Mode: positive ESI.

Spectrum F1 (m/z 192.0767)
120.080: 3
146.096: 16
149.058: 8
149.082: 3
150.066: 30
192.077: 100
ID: C9H10N3O2+; most likely C9H9N3O2 as [M+H]+. No structure assigned. Estimated probability 0.78. Elutes at 1.0 min.
Peak formulas, by exact mass: m/z 120.080 C8H10N+ loss of CN2O2 | m/z 149.058 C7H7N3O+• | m/z 150.066 C7H8N3O+ loss of C2H2O | m/z 192.077 C9H10N3O2+ precursor

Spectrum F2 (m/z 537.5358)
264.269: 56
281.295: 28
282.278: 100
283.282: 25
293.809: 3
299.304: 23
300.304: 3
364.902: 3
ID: Tentative composition C34H69N2O2+. Elutes at 1.0 min.

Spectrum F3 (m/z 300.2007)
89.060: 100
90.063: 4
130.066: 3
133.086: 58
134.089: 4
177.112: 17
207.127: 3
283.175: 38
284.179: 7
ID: Likely Hexaethylene glycol, OCCOCCOCCOCCOCCOCCO (C12H26O7, [M+NH4]+). Class: Organooxygen compounds. Estimated probability 0.72. Elutes at 1.2 min.
Candidates for C12H26O7 [M+NH4]+, with the chance of each: Hexaethylene glycol, OCCOCCOCCOCCOCCOCCO, p=0.72 | other, p=0.28
Peak formulas, by exact mass: m/z 89.060 C4H9O2+ from *CCOCCO | m/z 133.086 C6H13O3+ from *CCOCCOCCO | m/z 283.175 C12H27O7+ loss of NH3

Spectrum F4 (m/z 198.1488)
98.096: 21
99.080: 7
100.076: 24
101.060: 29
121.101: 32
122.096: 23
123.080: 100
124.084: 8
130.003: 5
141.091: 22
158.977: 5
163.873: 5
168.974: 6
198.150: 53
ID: C11H20NO2+; most likely C11H19NO2 as [M+H]+. No structure assigned. Estimated probability 0.87. Elutes at 1.3 min.
Peak formulas, by exact mass: m/z 98.096 C6H12N+ loss of C5H8O2 | m/z 99.080 C6H11O+ loss of C5H9NO | m/z 100.076 C5H10NO+ loss of C6H10O | m/z 101.060 C5H9O2+ loss of C6H11N | m/z 121.101 C9H13+ loss of C2H7NO2 | m/z 122.096 C8H12N+ loss of C3H8O2 | m/z 123.080 C8H11O+ loss of C3H9NO | m/z 141.091 C8H13O2+ loss of C3H7N | m/z 198.150 C11H20NO2+ precursor

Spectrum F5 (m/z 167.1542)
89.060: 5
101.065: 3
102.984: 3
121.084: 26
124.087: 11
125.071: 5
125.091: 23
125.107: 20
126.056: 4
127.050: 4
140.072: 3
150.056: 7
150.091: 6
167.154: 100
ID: Tentative composition C10H19N2+. May be an in-source fragment. Elutes at 1.3 min.

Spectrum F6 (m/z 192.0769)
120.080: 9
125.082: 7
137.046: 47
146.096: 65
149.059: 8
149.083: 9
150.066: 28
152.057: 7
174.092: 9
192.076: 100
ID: C9H10N3O2+; most likely C9H9N3O2 as [M+H]+. No structure assigned. Elutes at 1.5 min.

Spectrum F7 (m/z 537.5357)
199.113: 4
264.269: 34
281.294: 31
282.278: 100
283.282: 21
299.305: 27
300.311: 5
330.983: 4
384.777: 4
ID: Tentative composition C34H69N2O2+. Estimated probability 0.63. Elutes at 1.6 min.
Candidates for C34H68N2O2 [M+H]+, with the chance of each: N-[2-(hexadecanoylamino)ethyl]hexadecanamide, CCCCCCCCCCCCCCCC(=O)NCCNC(=O)CCCCCCCCCCCCCCC, p=0.23 | N-(2-aminoethyl)-N-hexadecanoylhexadecanamide, CCCCCCCCCCCCCCCC(=O)N(CCN)C(=O)CCCCCCCCCCCCCCC, p=0.04 | other, p=0.73
Peak formulas, by exact mass: m/z 264.269 C18H34N+ | m/z 282.278 C18H36NO+ | m/z 299.305 C18H39N2O+

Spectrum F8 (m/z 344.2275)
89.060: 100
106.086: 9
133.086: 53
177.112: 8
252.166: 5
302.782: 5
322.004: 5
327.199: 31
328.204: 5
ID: [M+NH4]+ of C14H30O8; best candidate, uncertain: heptaethylene glycol, OCCOCCOCCOCCOCCOCCOCCO. Class: Organooxygen compounds. Estimated probability 0.66. Elutes at 1.6 min.
Candidates for C14H30O8 [M+NH4]+, with the chance of each: heptaethylene glycol, OCCOCCOCCOCCOCCOCCOCCO, p=0.66 | other, p=0.34
Peak formulas, by exact mass: m/z 89.060 C4H9O2+ | m/z 133.086 C6H13O3+ | m/z 177.112 C8H17O4+ loss of C6H17NO4

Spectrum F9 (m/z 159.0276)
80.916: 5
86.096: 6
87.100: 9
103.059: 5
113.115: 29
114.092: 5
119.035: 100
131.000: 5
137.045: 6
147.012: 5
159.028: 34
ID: Tentative composition C5H4N4NaO+. This ion alone may not settle the call. Estimated probability 0.81. Elutes at 1.6 min.
Peak formulas, by exact mass: m/z 119.035 C5H3N4+ loss of HNaO | m/z 159.028 C5H4N4NaO+ precursor

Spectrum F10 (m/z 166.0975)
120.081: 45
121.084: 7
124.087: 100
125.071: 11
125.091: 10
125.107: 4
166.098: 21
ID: C8H12N3O+; most likely C8H11N3O as [M+H]+. No structure assigned. Estimated probability 0.84. Elutes at 1.7 min.
Peak formulas, by exact mass: m/z 124.087 C6H10N3+ loss of C2H2O | m/z 125.071 C6H9N2O+ loss of C2H3N | m/z 166.098 C8H12N3O+ precursor

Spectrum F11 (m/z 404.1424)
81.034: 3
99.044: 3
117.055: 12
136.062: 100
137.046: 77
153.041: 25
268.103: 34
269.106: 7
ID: Low-mass fragments fit 137.046 C5H5N4O+, 136.062 C5H6N5+, 117.055 C5H9O3+. Formula candidates: C15H18N9O5+ (score 0.29, explains 83%). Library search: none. Elutes at 1.8 min.

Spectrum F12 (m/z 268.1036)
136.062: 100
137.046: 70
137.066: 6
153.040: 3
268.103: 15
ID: Likely Adenosine, Nc1ncnc2c1ncn2C1OC(CO)C(O)C1O (C10H13N5O4, [M+H]+). Class: Purine nucleosides. Estimated probability 0.81. Elutes at 2.0 min.
Candidates for C10H13N5O4 [M+H]+, with the chance of each: Adenosine, Nc1ncnc2c1ncn2C1OC(CO)C(O)C1O, p=0.81 | other, p=0.19
Peak formulas, by exact mass: m/z 136.062 C5H6N5+ protonated adenine | m/z 137.046 C5H5N4O+ loss of C5H9NO3 | m/z 268.103 C10H14N5O4+ precursor

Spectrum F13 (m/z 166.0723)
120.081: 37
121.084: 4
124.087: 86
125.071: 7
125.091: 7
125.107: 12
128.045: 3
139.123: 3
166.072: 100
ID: Tentative composition C6H8N5O+. Much of the strong signal is not assigned to this ion. Elutes at 2.5 min.

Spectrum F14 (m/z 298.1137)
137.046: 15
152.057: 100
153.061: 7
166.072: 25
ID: Tentative composition C11H16N5O5+. Estimated probability 0.60. Elutes at 2.5 min.
Peak formulas, by exact mass: m/z 137.046 C5H5N4O+ loss of C6H11NO4 | m/z 152.057 C5H6N5O+ loss of C6H10O4 | m/z 166.072 C6H8N5O+ loss of C5H8O4

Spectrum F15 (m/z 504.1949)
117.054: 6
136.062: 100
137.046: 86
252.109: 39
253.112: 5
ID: Low-mass fragments fit 137.046 C5H5N4O+, 136.062 C5H6N5+, 117.054 C5H9O3+. No formula scored well. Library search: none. Elutes at 2.5 min.

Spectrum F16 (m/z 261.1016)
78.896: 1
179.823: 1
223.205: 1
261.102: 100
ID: Tentative composition C17H13N2O+. This scan alone may not settle the call. Elutes at 2.5 min.

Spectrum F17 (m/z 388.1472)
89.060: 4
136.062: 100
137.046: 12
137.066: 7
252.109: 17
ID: Low-mass fragments fit 137.046 C5H5N4O+, 136.062 C5H6N5+. No formula scored well. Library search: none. Elutes at 2.5 min.

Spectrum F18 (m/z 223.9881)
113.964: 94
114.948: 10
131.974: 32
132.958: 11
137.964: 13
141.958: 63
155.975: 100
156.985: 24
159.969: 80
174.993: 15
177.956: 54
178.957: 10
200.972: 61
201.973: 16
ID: Reads as inorganic or metal-containing ion. Estimated probability 0.80. Elutes at 2.5 min.

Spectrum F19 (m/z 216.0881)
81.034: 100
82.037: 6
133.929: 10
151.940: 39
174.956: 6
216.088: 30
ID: [M+H]+ of C10H9N5O; probably kinetin, c1coc(CNc2[nH]cnc3ncnc2-3)c1 or a near isomer. Class: Imidazopyrimidines. Estimated probability 0.80. Elutes at 2.6 min.
Candidates for C10H9N5O [M+H]+, with the chance of each: kinetin, c1coc(CNc2[nH]cnc3ncnc2-3)c1, p=0.38 | N-(furan-2-ylmethyl)-1H-pyrazolo[5,4-d]pyrimidin-4-amine, c1coc(CN=c2ncnc3[nH][nH]cc2-3)c1, p=0.04 | 3-(furan-2-ylmethyl)-7H-purin-6-imine, N=c1ncn(Cc2ccco2)c2nc[nH]c12, p=0.04 | other, p=0.54
Peak formulas, by exact mass: m/z 81.034 C5H5O+ loss of C5H5N5 | m/z 216.088 C10H10N5O+ precursor

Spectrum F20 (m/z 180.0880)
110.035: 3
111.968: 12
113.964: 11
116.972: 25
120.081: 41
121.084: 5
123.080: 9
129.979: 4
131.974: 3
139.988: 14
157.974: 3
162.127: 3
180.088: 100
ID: Low-mass fragments fit 123.080 C8H11O+, 120.081 C8H10N+, 110.035 C4H4N3O+. No formula scored well. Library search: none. Elutes at 2.6 min.

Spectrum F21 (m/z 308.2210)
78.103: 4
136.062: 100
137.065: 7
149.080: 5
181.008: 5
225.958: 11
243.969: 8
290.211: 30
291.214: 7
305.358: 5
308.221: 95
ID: Tentative composition C18H30NO3+. This scan alone may not settle the call. Elutes at 2.6 min.

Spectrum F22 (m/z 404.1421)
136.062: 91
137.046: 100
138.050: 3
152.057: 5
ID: Low-mass fragments fit 137.046 C5H5N4O+, 136.062 C5H6N5+. Formula candidates: C15H18N9O5+ (score 0.23, explains 83%); C15H26N5O4S2+ (score 0.21, explains 89%). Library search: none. Elutes at 2.7 min.

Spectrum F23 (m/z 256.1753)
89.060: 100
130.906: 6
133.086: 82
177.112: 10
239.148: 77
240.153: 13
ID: [M+NH4]+ of C10H22O6; probably pentaethylene glycol, OCCOCCOCCOCCOCCO or a near isomer. Class: Organooxygen compounds. Estimated probability 0.74. Elutes at 2.7 min.
Candidates for C10H22O6 [M+NH4]+, with the chance of each: pentaethylene glycol, OCCOCCOCCOCCOCCO, p=0.45 | other, p=0.55
Peak formulas, by exact mass: m/z 89.060 C4H9O2+ loss of C6H17NO4 | m/z 133.086 C6H13O3+ loss of C4H13NO3 | m/z 177.112 C8H17O4+ loss of C2H9NO2 | m/z 239.148 C10H23O6+ loss of NH3

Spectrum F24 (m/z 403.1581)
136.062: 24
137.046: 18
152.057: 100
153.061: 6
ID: Low-mass fragments fit 137.046 C5H5N4O+, 136.062 C5H6N5+. No formula scored well. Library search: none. Elutes at 2.7 min.

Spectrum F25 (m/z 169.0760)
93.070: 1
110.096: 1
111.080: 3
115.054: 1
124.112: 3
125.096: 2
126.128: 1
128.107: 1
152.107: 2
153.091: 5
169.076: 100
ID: Low-mass fragments fit 115.054 C9H7+, 93.070 C7H9+. No formula scored well. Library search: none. Elutes at 2.7 min.

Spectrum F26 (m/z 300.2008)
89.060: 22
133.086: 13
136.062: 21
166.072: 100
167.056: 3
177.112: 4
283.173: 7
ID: Composition C12H30NO7+; not identified further. Much of the strong signal is not assigned to this ion. Elutes at 2.8 min.

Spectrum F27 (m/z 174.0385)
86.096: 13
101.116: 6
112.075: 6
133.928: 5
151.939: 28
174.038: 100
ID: Reads as inorganic or metal-containing ion. This scan alone may not settle the call. Estimated probability 0.78. Elutes at 2.8 min.

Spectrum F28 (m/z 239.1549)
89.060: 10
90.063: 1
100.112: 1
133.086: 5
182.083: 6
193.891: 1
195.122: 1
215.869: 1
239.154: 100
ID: Low-mass fragments fit 100.112 C6H14N+. No formula scored well. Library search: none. Elutes at 2.9 min.

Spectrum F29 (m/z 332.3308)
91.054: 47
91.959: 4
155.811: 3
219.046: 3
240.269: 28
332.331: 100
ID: Tentatively Benzyl-dimethyl-tetradecylammonium, CCCCCCCCCCCCCC[N+](C)(C)Cc1ccccc1 or a related isomer (C23H42N, [M]+). Class: Benzene and substituted derivatives. Estimated probability 0.63. Elutes at 2.9 min.
Candidates, with the chance of each: Benzyl-dimethyl-tetradecylammonium, CCCCCCCCCCCCCC[N+](C)(C)Cc1ccccc1 as [M]+, p=0.63 | Piptamine(antibiotic), CCCCCCCCCCCCCCCN(C)Cc1ccccc1 as [M+H]+, p=0.06 | N-benzylhexadecan-1-amine, CCCCCCCCCCCCCCCCNCc1ccccc1 as [M+H]+, p=0.04 | other, p=0.27
Peak formulas, by exact mass: m/z 91.054 C7H7+ | m/z 240.269 C16H34N+ loss of C7H8 | m/z 332.331 C23H42N+ precursor

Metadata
Source: Homo sapiens
Acquired on: Q Exactive
Study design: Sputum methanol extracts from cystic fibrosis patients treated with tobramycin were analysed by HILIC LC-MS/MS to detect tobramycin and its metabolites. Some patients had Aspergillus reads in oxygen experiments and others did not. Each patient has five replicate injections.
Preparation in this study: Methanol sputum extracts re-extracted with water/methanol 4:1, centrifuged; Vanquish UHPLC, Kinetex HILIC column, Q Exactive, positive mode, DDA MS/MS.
Method: HILIC positive DDA Q Exactive
Treatment: tobramycin
Clinical group: cystic fibrosis
Extract: methanol, then water/methanol 4:1
Material: sputum
Project: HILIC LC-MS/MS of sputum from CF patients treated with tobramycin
